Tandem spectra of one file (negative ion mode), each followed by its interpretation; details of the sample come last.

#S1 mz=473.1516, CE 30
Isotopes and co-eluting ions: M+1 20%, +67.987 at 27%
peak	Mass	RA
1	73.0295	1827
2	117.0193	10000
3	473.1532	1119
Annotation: Ion formula probably C17H29O15-. Elutes at 0.9 min.
Assigned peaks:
473.1532 C17H29O15- precursor
117.0193 C4H5O4-
73.0295 C3H5O2-

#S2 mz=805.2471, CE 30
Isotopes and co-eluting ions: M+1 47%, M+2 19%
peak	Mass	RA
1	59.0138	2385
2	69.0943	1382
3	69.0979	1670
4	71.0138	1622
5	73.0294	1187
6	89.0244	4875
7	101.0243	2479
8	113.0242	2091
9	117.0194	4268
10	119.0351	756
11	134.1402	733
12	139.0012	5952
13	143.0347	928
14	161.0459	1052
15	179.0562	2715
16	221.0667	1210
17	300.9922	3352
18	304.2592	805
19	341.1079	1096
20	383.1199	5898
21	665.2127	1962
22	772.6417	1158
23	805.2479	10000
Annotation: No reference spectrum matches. Formula: undetermined. By mass alone: 119.0351 C4H7O4-, 117.0194 C4H5O4-, 113.0242 C5H5O3-, 101.0243 C4H5O3-, 89.0244 C3H5O3-, 73.0294 C3H5O2-, 71.0138 C3H3O2-, 59.0138 C2H3O2-. Often a marker: 113.0242 (hexuronic acid or hexose fragment), 89.0244 (lactate); isomers are possible. Elutes at 0.9 min.

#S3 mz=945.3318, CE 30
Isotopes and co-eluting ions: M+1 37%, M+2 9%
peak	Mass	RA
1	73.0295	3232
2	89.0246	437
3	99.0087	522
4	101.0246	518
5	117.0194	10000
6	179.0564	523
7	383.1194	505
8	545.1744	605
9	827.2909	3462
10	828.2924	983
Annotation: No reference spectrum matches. Formula: undetermined. By mass alone: 117.0194 C4H5O4-, 101.0246 C4H5O3-, 99.0087 C4H3O3-, 73.0295 C3H5O2-. Elutes at 1.0 min.

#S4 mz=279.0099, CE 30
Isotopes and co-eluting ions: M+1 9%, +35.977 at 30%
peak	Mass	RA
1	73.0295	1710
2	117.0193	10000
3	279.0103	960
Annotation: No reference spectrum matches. Ranked ion formulas (unconfirmed): C7H7N2O10- 0.36. By mass alone: 73.0295 C3H5O2-. Elutes at 1.0 min.

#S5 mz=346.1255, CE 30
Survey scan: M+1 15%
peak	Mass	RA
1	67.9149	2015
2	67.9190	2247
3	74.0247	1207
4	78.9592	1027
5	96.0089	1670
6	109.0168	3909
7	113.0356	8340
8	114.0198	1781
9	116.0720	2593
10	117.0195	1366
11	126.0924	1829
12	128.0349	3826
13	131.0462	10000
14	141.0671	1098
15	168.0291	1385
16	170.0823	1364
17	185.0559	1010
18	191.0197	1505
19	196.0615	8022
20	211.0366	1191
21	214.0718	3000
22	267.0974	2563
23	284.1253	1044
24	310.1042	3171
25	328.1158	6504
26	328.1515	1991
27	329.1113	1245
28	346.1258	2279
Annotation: Tentatively Asp-Asp-Val, CC(C)C(NC(=O)C(CC(=O)O)NC(=O)C(N)CC(=O)O)C(=O)O or a related isomer (C13H21N3O8, [M-H]-). Elutes at 1.0 min.
Chance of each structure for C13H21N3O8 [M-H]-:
Asp-Asp-Val, CC(C)C(NC(=O)C(CC(=O)O)NC(=O)C(N)CC(=O)O)C(=O)O: 35%
other: 65%
Assigned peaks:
346.1258 C13H20N3O8- precursor
328.1158 C13H18N3O7- (H2O lost)
310.1042 C13H16N3O6- (2 H2O lost)
284.1253 C12H18N3O5- (CH2O3 lost)
214.0718 C9H12NO5-
211.0366 C8H7N2O5-
196.0615 C9H10NO4-
191.0197 C6H7O7-
185.0559 C7H9N2O4-
170.0823 C8H12NO3-
141.0671 C6H9N2O2-
131.0462 C4H7N2O3-
128.0349 C5H6NO3-
126.0924 C7H12NO-
117.0195 C4H5O4-
116.0720 C5H10NO2-
114.0198 C4H4NO3-
113.0356 C4H5N2O2-
109.0168 C5H3NO2-•
96.0089 C4H2NO2-
74.0247 C2H4NO2-

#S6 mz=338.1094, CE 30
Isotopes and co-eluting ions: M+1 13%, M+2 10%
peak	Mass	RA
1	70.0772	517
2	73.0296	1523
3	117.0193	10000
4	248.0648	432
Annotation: Ion formula probably C12H20NO10-. Elutes at 1.0 min.
Assigned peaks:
117.0193 C4H5O4-
73.0296 C3H5O2-

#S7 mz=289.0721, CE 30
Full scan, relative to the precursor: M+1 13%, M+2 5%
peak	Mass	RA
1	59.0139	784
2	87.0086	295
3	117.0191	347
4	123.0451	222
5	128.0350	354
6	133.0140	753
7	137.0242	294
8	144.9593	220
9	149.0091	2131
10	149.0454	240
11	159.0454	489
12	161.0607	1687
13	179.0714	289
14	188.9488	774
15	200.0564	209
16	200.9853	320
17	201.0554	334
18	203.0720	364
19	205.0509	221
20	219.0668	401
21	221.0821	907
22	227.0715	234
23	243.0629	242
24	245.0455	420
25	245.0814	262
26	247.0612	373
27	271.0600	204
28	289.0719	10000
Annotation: [M-H]- of C15H14O6; probably epicatechin, Oc1cc(O)c2c(c1)OC(c1ccc(O)c(O)c1)C(O)C2 or a near isomer. Elutes at 1.0 min.
Chance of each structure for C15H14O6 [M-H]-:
epicatechin, Oc1cc(O)c2c(c1)OC(c1ccc(O)c(O)c1)C(O)C2: 48%
Oc1cc(O)c2c(c1)OC(c1cc(O)c(O)c(O)c1)CC2: 10%
8-(3,4-dihydroxyphenyl)-3,4-dihydro-2H-chromene-3,5,7-triol, Oc1ccc(-c2c(O)cc(O)c3c2OCC(O)C3)cc1O: 9%
3`,4,4`,5,7-Pentahydroxyflavan, Oc1cc(O)c2c(c1)OC(c1ccc(O)c(O)c1)CC2O: 5%
other: 28%
Assigned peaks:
289.0719 C15H13O6- precursor
247.0612 C13H11O5- (C2H2O lost)
245.0814 C14H13O4- (CO2 lost)
245.0455 C13H9O5- (C2H4O lost)
227.0715 C14H11O3- (CH2O3 lost)
219.0668 C12H11O4- (C3H2O2 lost)
205.0509 C11H9O4- (C4H4O2 lost)
203.0720 C12H11O3- (C3H2O3 lost)
201.0554 C12H9O3- (C3H4O3 lost)
161.0607 C10H9O2-
159.0454 C10H7O2-
149.0091 C4H5O6-
137.0242 C7H5O3-
133.0140 C4H5O5-
123.0451 C7H7O2-
117.0191 C4H5O4-
87.0086 C3H3O3-
59.0139 C2H3O2-

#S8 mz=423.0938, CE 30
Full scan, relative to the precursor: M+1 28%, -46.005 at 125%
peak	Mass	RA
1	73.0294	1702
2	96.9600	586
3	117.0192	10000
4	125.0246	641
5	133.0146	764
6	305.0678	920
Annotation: Ion formula probably C19H19O11-. Elutes at 1.0 min.
Assigned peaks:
305.0678 C15H13O7-
133.0146 C4H5O5-
125.0246 C6H5O3-
117.0192 C4H5O4-
73.0294 C3H5O2-

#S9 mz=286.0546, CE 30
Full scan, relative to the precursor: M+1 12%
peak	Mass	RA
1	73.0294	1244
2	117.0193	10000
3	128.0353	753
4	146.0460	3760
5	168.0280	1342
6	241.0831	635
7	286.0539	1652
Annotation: Tentatively 2-(1-carboxyethylamino)pentanedioic acid, CC(NC(CCC(=O)O)C(=O)O)C(=O)O (C8H13NO6, [M-H+HCOONa]-). Likely class: Carboxylic acids and derivatives. This ion alone may not settle the call. Elutes at 1.0 min.
Assigned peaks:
286.0539 C9H13NNaO8- precursor
168.0280 C5H7NNaO4-
146.0460 C5H8NO4-
128.0353 C5H6NO3-
117.0193 C4H5O4-
73.0294 C3H5O2-

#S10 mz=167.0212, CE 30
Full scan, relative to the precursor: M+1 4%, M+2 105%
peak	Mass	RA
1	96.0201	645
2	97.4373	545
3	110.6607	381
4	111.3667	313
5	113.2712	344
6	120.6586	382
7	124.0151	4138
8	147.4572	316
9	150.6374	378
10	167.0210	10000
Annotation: Likely formula C5H4N4O3 ([M-H]-, ion C5H3N4O3-). Elutes at 1.1 min.
Chance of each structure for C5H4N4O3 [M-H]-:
Uric acid, O=c1[nH]c(=O)c2[nH]c(O)nc2[nH]1: 22%
other: 78%
Assigned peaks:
167.0210 C5H3N4O3- precursor
124.0151 C4H2N3O2- (HNCO lost)
96.0201 C3H2N3O- (C2HNO2 lost)

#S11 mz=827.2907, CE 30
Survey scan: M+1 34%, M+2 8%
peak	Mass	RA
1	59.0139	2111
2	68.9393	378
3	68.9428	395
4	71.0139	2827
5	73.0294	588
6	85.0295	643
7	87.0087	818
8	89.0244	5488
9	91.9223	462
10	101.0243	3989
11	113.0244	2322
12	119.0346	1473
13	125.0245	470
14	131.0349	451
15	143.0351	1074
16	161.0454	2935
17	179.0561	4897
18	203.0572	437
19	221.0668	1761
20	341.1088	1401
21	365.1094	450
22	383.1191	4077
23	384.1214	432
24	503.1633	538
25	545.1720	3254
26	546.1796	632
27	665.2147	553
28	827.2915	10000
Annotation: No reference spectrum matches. Formula: undetermined. By mass alone: 143.0351 C6H7O4-, 131.0349 C5H7O4-, 125.0245 C6H5O3-, 113.0244 C5H5O3-, 101.0243 C4H5O3-, 89.0244 C3H5O3-, 87.0087 C3H3O3-, 85.0295 C4H5O2-, 73.0294 C3H5O2-, 71.0139 C3H3O2-, 59.0139 C2H3O2-. Often a marker: 113.0244 (hexuronic acid or hexose fragment), 89.0244 (lactate); isomers are possible. Elutes at 1.3 min.

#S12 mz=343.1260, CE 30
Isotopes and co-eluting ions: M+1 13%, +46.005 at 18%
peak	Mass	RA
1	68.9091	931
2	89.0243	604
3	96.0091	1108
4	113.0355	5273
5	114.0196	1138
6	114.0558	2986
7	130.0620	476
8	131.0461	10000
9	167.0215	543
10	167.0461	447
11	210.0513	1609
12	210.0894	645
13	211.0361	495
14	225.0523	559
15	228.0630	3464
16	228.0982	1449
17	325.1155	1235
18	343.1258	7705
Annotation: Ion formula probably C13H19N4O7-. Elutes at 1.3 min.
Assigned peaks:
343.1258 C13H19N4O7- precursor
325.1155 C13H17N4O6- (H2O lost)
228.0982 C9H14N3O4-
228.0630 C8H10N3O5-
225.0523 C9H9N2O5-
211.0361 C8H7N2O5-
210.0513 C8H8N3O4-
167.0461 C7H7N2O3-
167.0215 C5H3N4O3-
131.0461 C4H7N2O3-
130.0620 C4H8N3O2-
114.0558 C5H8NO2-
114.0196 C4H4NO3-
113.0355 C4H5N2O2-
96.0091 C4H2NO2-
89.0243 C3H5O3-

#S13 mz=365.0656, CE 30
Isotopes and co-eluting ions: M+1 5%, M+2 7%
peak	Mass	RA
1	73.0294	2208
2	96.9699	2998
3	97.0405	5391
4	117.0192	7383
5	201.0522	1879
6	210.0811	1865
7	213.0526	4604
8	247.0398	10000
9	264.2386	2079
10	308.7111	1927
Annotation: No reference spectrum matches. Formula: undetermined. By mass alone: 97.0405 C4H5N2O-, 73.0294 C3H5O2-. Elutes at 1.4 min.

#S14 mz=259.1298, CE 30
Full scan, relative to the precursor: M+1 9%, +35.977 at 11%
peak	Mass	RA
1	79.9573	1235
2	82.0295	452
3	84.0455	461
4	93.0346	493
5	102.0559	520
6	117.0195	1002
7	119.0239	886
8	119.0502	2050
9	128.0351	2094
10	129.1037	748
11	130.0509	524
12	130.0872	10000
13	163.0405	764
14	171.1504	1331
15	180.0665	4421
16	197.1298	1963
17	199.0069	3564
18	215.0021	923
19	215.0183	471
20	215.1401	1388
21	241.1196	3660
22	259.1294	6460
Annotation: Tentatively Leu-Glu, CC(C)CC(N)C(=O)NC(CCC(=O)O)C(=O)O or a related isomer (C11H20N2O5, [M-H]-). Likely class: Carboxylic acids and derivatives. Elutes at 1.5 min.
Assigned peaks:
259.1294 C11H19N2O5- precursor
241.1196 C11H17N2O4- (H2O lost)
215.1401 C10H19N2O3- (CO2 lost)
197.1298 C10H17N2O2- (CH2O3 lost)
180.0665 C9H10NO3- (C2H9NO2 lost)
171.1504 C9H19N2O- (C2O4 lost)
163.0405 C9H7O3- (C2H12N2O2 lost)
130.0872 C6H12NO2-
130.0509 C5H8NO3-
129.1037 C6H13N2O-
128.0351 C5H6NO3-
119.0502 C8H7O-
117.0195 C4H5O4-
102.0559 C4H8NO2-
93.0346 C6H5O-
84.0455 C4H6NO-
82.0295 C4H4NO-

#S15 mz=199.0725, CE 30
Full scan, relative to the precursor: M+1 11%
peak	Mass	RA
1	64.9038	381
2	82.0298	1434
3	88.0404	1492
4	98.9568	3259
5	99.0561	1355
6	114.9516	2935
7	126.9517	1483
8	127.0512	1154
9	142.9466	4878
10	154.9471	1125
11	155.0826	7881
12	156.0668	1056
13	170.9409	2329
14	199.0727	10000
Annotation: [M-H]- of C8H12N2O4; probably 2-[[(2S)-5-oxopyrrolidine-2-carbonyl]amino]propanoic acid, CC(NC(=O)C1CCC(=O)N1)C(=O)O or a near isomer. Elutes at 1.5 min.

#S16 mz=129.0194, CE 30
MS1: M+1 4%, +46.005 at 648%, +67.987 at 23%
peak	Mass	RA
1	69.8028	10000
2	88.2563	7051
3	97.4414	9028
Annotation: Ion formula probably C5H5O4-. Possibly formed in the source. Some main peaks are unassigned, so the spectrum may be mixed. Elutes at 1.6 min.

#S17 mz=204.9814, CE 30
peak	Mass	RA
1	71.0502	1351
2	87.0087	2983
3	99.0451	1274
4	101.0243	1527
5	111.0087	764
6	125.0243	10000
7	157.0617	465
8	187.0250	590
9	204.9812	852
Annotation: Ion formula probably C6H5O6S-. This spectrum alone may not be enough to confirm it. The spectrum may be mixed. Elutes at 1.6 min.
Chance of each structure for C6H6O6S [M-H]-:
Pyrogallol-1-O-sulphate, O=S(=O)(O)Oc1cccc(O)c1O: 4%
Pyrogallol-2-O-sulfate, O=S(=O)(O)Oc1c(O)cccc1O: 4%
4-hydroxycatechol sulfate, O=S(=O)(O)Oc1cc(O)ccc1O: 4%
other: 88%
Assigned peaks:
204.9812 C6H5O6S- precursor
125.0243 C6H5O3- (SO3 lost)
111.0087 C5H3O3- (CH2O3S lost)
101.0243 C4H5O3-
87.0087 C3H3O3-

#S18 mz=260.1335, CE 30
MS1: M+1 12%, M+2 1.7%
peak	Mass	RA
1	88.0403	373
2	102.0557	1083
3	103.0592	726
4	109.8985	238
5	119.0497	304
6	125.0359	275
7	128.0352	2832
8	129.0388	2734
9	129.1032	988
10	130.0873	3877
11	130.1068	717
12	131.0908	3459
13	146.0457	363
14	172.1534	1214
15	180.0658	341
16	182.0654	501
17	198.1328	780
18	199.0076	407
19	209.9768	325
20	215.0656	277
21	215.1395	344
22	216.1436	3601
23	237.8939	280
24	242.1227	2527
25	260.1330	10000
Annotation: The ion is C11H19N2O5-. What was isolated is the M+1 isotope of that ion. Elutes at 1.6 min.

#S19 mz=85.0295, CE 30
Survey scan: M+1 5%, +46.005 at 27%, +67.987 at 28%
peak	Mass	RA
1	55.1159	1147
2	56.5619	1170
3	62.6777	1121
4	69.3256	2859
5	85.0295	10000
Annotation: The ion is C4H5O2-. Possibly formed in the source. Elutes at 1.6 min.

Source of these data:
Mass spectrometer: Thermo Scientific Q Exactive Plus
Accession: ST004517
